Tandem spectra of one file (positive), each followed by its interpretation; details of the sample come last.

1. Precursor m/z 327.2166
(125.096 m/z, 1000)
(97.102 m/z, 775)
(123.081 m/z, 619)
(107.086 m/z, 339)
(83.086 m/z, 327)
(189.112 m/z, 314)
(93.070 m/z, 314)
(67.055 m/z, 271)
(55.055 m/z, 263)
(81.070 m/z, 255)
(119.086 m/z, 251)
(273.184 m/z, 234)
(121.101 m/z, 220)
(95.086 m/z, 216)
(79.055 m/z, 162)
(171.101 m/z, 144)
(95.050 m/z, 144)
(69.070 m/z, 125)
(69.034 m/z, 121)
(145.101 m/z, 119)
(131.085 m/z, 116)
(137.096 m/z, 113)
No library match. No confident formula. By mass alone: 125.096 C8H13O+, 123.081 C8H11O+, 119.086 C9H11+, 107.086 C8H11+, 97.102 C7H13+, 95.086 C7H11+, 95.050 C6H7O+, 93.070 C7H9+, 83.086 C6H11+, 81.070 C6H9+, 79.055 C6H7+, 69.070 C5H9+, 69.034 C4H5O+, 67.055 C5H7+. It comes off at 218 s.

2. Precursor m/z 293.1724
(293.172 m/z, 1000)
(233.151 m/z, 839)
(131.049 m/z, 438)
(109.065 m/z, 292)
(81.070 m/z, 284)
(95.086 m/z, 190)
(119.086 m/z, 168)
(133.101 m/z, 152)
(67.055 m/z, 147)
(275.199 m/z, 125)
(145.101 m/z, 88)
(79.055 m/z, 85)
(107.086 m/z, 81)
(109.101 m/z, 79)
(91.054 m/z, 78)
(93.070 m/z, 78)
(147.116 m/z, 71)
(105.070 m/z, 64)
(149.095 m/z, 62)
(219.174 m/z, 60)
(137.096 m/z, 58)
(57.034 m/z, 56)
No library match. No confident formula. By mass alone: 137.096 C9H13O+, 109.101 C8H13+, 109.065 C7H9O+, 107.086 C8H11+, 95.086 C7H11+, 93.070 C7H9+, 91.054 C7H7+, 81.070 C6H9+, 79.055 C6H7+, 67.055 C5H7+, 57.034 C3H5O+. It comes off at 213 s.

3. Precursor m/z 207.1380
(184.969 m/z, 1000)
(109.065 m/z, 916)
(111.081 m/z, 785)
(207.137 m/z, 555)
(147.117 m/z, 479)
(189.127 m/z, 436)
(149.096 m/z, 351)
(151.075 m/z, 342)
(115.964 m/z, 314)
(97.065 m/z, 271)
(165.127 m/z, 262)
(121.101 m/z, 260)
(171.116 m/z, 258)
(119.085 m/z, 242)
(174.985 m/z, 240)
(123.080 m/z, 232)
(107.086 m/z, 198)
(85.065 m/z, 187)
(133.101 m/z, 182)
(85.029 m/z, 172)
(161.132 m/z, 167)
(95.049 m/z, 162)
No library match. No confident formula. By mass alone: 165.127 C11H17O+, 147.117 C11H15+, 133.101 C10H13+, 123.080 C8H11O+, 119.085 C9H11+, 111.081 C7H11O+, 109.065 C7H9O+, 107.086 C8H11+, 97.065 C6H9O+, 95.049 C6H7O+, 85.065 C5H9O+, 85.029 C4H5O2+. It comes off at 211 s.

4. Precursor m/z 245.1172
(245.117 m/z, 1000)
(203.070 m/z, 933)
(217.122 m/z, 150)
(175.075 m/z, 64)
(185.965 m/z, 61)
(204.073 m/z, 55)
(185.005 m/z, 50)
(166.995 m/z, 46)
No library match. No confident formula. It comes off at 207 s.

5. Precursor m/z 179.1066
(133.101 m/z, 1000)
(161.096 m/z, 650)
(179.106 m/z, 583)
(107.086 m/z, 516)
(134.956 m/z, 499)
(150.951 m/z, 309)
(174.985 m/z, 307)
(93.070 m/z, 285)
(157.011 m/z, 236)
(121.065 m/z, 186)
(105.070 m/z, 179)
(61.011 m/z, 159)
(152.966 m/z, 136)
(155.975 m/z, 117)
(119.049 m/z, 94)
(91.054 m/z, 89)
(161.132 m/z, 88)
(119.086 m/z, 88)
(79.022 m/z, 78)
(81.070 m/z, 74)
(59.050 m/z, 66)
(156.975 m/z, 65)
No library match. No confident formula. By mass alone: 161.096 C11H13O+, 133.101 C10H13+, 121.065 C8H9O+, 119.086 C9H11+, 107.086 C8H11+, 105.070 C8H9+, 93.070 C7H9+, 91.054 C7H7+, 81.070 C6H9+, 59.050 C3H7O+. It comes off at 214 s.

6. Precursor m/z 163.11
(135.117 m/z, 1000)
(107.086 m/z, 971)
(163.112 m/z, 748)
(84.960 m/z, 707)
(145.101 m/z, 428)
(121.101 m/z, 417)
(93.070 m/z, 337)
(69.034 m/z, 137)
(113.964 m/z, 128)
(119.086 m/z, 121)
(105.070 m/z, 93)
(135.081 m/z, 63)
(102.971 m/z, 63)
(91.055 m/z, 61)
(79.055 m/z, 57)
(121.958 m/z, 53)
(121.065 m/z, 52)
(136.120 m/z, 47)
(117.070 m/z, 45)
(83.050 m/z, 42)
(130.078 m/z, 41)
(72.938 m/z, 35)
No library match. No confident formula. By mass alone: 145.101 C11H13+, 135.117 C10H15+, 119.086 C9H11+, 107.086 C8H11+, 105.070 C8H9+, 93.070 C7H9+, 91.055 C7H7+, 69.034 C4H5O+. It comes off at 222 s.

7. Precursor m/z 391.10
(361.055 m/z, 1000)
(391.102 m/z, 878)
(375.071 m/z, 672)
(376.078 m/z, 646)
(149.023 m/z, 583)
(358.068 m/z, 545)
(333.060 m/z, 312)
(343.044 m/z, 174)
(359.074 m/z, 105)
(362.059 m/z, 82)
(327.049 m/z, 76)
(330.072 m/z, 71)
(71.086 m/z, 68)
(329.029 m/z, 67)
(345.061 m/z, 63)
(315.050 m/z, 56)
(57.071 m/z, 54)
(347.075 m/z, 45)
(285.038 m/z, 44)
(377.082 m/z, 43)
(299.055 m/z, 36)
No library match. No confident formula. By mass alone: 149.023 C8H5O3+, 71.086 C5H11+, 57.071 C4H9+. It comes off at 221 s.

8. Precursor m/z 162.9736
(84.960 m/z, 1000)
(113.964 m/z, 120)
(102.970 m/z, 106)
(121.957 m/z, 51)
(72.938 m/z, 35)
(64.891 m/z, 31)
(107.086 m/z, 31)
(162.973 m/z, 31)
Reads as inorganic or metal-containing ion. Confidence 0.80. It comes off at 213 s.

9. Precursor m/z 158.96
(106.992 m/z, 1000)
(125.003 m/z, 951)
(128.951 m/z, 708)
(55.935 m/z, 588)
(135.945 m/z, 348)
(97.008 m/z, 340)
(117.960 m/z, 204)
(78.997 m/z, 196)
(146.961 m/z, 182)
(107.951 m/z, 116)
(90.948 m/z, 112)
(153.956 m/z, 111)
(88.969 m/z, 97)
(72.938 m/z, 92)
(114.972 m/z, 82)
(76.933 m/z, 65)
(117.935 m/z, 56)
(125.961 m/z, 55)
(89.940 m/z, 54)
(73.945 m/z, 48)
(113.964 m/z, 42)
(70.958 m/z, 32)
Reads as inorganic or metal-containing ion. Confidence 0.80. It comes off at 217 s.

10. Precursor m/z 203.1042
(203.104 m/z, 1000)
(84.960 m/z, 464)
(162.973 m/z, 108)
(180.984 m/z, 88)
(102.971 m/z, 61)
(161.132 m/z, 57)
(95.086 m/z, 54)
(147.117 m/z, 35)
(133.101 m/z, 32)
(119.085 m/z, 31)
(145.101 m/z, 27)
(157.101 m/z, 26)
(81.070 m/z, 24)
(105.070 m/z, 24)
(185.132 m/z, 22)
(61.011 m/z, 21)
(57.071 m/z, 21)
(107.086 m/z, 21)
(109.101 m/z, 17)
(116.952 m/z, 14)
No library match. No confident formula. By mass alone: 147.117 C11H15+, 133.101 C10H13+, 119.085 C9H11+, 105.070 C8H9+, 95.086 C7H11+, 81.070 C6H9+. It comes off at 221 s.

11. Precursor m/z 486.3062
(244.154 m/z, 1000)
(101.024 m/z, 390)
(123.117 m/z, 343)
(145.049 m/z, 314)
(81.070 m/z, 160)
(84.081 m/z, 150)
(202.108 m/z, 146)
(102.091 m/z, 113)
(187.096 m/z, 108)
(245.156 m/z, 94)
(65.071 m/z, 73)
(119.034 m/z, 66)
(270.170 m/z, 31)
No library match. No confident formula. By mass alone: 123.117 C9H15+, 119.034 C4H7O4+, 102.091 C5H12NO+, 101.024 C4H5O3+, 84.081 C5H10N+, 81.070 C6H9+. It comes off at 210 s.

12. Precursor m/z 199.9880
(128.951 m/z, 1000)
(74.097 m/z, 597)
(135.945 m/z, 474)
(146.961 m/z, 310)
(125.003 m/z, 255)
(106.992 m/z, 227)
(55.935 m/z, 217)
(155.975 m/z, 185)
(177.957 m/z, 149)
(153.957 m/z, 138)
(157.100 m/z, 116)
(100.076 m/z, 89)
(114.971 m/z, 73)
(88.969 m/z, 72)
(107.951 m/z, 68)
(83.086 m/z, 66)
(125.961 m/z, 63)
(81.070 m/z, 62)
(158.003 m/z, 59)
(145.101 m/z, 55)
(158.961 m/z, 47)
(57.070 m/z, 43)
Reads as iron adduct ion (FeC5H8N2O3+). Confidence 0.96. It comes off at 213 s.

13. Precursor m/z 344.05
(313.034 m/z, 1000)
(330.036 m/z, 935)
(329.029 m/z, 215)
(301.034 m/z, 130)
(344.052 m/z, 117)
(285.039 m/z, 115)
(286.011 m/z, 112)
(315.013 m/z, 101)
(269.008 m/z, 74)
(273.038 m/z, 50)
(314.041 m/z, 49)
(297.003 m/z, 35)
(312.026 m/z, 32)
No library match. No confident formula. It comes off at 216 s.

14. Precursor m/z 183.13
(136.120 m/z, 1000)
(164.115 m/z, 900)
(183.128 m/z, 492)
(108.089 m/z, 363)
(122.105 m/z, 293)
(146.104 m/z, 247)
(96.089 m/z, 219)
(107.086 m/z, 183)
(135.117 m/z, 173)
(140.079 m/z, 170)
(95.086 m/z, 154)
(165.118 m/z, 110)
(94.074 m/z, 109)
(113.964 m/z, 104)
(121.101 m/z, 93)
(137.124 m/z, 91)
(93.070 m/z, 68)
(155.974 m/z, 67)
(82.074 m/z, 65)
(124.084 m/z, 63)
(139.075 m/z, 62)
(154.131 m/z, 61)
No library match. No confident formula. It comes off at 222 s.

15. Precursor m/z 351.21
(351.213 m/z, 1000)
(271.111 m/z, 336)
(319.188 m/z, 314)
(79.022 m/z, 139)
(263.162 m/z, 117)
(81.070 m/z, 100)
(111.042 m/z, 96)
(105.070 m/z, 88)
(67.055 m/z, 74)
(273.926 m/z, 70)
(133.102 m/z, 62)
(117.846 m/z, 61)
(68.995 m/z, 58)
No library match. No confident formula. By mass alone: 105.070 C8H9+, 81.070 C6H9+, 67.055 C5H7+. It comes off at 219 s.

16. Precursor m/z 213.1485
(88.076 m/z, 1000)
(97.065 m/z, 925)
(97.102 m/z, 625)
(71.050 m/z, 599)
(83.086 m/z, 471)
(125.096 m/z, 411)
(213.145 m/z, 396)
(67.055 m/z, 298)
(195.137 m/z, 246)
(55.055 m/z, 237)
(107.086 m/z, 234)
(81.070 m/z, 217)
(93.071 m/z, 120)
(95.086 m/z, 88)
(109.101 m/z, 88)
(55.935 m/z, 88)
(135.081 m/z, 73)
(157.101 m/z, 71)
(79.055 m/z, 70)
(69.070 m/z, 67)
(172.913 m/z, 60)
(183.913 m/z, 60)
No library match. No confident formula. By mass alone: 125.096 C8H13O+, 109.101 C8H13+, 107.086 C8H11+, 97.102 C7H13+, 97.065 C6H9O+, 95.086 C7H11+, 93.071 C7H9+, 83.086 C6H11+, 81.070 C6H9+, 79.055 C6H7+, 71.050 C4H7O+, 69.070 C5H9+, 67.055 C5H7+, 55.055 C4H7+. It comes off at 211 s.

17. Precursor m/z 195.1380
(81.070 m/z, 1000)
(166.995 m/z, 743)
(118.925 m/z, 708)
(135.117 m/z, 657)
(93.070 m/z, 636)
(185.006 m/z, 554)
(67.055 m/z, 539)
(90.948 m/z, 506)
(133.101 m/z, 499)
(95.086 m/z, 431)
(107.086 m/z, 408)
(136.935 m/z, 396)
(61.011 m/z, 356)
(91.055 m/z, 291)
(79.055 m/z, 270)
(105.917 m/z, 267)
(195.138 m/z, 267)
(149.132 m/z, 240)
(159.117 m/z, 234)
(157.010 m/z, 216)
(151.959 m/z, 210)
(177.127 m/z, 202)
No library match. No confident formula. By mass alone: 149.132 C11H17+, 135.117 C10H15+, 133.101 C10H13+, 107.086 C8H11+, 95.086 C7H11+, 93.070 C7H9+, 91.055 C7H7+, 81.070 C6H9+, 79.055 C6H7+, 67.055 C5H7+. It comes off at 215 s.

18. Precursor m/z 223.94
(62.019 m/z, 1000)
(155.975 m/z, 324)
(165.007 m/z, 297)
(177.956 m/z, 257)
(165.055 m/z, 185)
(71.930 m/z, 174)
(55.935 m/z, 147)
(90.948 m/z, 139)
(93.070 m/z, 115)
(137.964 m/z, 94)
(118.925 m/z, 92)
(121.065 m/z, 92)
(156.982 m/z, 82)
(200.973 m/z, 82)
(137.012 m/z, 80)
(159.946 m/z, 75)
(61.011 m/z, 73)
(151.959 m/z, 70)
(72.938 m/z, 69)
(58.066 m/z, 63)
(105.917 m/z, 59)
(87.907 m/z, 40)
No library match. No confident formula. It comes off at 211 s.

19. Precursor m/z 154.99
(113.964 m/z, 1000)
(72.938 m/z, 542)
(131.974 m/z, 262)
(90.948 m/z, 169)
Reads as inorganic or metal-containing ion. Confidence 0.80. It comes off at 215 s.

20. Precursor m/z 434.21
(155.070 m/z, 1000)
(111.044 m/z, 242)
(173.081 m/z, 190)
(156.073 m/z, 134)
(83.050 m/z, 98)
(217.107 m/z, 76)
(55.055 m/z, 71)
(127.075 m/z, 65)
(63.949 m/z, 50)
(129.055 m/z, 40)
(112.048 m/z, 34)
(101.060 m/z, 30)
Tentatively 1,4,7,14,17,20-hexaoxacyclohexacosane-8,13,21,26-tetrone, O=C1CCCCC(=O)OCCOCCOC(=O)CCCCC(=O)OCCOCCO1 (C20H32O10, [M+H]+). Likely class: Carboxylic acids and derivatives. What was isolated is the M+1 isotope of that ion. Confidence 0.59. It comes off at 209 s.

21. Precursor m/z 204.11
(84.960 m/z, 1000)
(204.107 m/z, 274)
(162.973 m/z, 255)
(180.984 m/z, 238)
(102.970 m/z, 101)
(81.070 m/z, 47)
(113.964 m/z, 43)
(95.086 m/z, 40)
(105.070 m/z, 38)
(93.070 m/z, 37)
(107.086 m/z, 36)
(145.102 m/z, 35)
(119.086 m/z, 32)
Best ion formula, uncertain: C13H15O2+. What was isolated is the M+1 isotope of that ion. It comes off at 222 s.

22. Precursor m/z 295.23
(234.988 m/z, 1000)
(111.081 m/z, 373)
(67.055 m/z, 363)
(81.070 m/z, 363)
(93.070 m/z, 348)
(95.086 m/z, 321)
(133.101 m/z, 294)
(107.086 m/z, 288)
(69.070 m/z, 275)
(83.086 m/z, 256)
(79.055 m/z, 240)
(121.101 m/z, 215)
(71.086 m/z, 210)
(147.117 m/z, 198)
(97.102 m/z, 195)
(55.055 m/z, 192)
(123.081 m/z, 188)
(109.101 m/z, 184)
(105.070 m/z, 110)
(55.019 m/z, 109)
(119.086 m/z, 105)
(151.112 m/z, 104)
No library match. No confident formula. By mass alone: 95.086 C7H11+, 93.070 C7H9+, 83.086 C6H11+, 81.070 C6H9+, 79.055 C6H7+, 71.086 C5H11+, 69.070 C5H9+, 67.055 C5H7+, 55.019 C3H3O+. It comes off at 213 s.

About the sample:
Organism: Euphorbiaceae
Acquired on: Q-Exactive Plus
Preparation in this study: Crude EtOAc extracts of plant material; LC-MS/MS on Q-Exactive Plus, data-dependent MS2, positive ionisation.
Method: Q-Exactive Plus, ddMS2, positive mode
Material: plant crude extract
Setting: New Caledonia
Extract: ethyl acetate
Study: New Caledonian Euphorbiaceae part2
Accession: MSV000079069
